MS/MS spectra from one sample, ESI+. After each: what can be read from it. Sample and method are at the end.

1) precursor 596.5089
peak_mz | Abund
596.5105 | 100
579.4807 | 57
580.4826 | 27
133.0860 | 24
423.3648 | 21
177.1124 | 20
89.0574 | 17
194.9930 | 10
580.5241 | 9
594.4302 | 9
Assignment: Best ion formula, uncertain: C32H70NO8+. Elutes at 8.7 min.

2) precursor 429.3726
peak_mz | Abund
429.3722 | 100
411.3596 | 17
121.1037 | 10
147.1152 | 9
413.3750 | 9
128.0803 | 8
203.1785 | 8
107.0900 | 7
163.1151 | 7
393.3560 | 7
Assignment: Ion formula C29H49O2+; adduct and structure open. Elutes at 8.8 min.

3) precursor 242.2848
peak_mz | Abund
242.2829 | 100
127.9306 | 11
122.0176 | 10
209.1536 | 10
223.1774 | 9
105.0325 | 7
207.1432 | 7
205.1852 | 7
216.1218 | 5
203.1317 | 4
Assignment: Ion formula C16H36N+; adduct and structure open. Elutes at 8.8 min.

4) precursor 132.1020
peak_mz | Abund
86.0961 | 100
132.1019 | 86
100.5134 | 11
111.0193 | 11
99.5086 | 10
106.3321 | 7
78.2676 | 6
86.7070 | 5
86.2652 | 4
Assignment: Tentatively Leucine, CC(C)CC(N)C(=O)O or a related isomer (C6H13NO2, [M+H]+). Elutes at 9.0 min.
Peak assignments: 132.1019 = C6H14NO2+ (precursor); 86.0961 = C5H12N+ loss of CH2O2
Candidates for C6H13NO2 [M+H]+, with the chance of each: Leucine, CC(C)CC(N)C(=O)O, p=0.57; Isoleucine, CCC(C)C(N)C(=O)O, p=0.05; other, p=0.38

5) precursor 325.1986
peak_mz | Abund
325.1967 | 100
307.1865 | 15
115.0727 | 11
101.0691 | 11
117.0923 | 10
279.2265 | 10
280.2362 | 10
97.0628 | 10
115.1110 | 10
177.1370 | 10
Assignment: Best ion formula, uncertain: C16H30NaO5+. This scan alone may not settle the call. Elutes at 9.1 min.

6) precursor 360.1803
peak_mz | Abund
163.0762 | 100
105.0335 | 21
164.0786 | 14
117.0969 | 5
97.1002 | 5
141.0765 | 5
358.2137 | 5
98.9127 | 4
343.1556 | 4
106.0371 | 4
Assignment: Best ion formula, uncertain: C20H26NO5+. This scan alone may not settle the call. Elutes at 9.3 min.
Peak assignments: 163.0762 = C10H11O2+; 105.0335 = C7H5O+; 97.1002 = C7H13+

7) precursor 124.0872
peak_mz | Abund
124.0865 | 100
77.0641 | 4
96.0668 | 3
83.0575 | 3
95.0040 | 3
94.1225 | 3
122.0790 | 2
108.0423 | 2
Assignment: Best ion formula, uncertain: C6H10N3+. Elutes at 9.3 min.

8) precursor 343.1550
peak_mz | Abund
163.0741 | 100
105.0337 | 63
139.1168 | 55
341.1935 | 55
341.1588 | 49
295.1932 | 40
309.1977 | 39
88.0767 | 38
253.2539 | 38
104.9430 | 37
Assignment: Ion formula C20H23O5+; adduct and structure open. Much of the strong signal is not assigned to this ion. Elutes at 9.4 min.

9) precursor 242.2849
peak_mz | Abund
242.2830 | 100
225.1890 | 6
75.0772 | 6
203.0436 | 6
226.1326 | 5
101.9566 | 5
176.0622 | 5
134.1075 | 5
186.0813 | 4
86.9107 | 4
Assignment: Best ion formula, uncertain: C16H36N+. Elutes at 9.6 min.

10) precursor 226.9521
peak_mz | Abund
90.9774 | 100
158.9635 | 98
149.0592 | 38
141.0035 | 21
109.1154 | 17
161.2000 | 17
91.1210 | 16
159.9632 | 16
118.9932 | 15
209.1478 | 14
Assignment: Likely salt cluster ion: C3HO4F3Na3+. This scan alone may not settle the call. Elutes at 9.9 min.

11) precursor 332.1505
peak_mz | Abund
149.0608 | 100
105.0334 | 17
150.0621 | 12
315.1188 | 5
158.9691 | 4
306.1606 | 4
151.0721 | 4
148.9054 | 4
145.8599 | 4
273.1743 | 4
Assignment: Ion formula C18H22NO5+; adduct and structure open. This scan alone may not settle the call. Elutes at 9.9 min.

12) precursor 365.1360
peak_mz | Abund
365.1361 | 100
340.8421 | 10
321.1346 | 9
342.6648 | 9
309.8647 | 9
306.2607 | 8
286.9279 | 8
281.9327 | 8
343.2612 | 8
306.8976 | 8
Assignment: Best ion formula, uncertain: C20H22NaO5+. Another ion of the same compound would help confirm this. Elutes at 10.0 min.

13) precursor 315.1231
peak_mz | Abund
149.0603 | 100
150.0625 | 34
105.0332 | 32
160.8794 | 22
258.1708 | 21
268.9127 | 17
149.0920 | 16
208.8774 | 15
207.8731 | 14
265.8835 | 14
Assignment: C18H19O5+; most likely C18H18O5 as [M+H]+. No structure assigned. Much of the strong signal is not assigned to this ion. Elutes at 10.0 min.

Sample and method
Source: Homo sapiens
MS platform: maXis
Preparation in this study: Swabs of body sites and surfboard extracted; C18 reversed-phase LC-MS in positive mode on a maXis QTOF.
Sample metadata: method: C18 reversed phase, positive mode, maXis; material: skin swab: Eye
Title: Surferbiome Ireland
Accession: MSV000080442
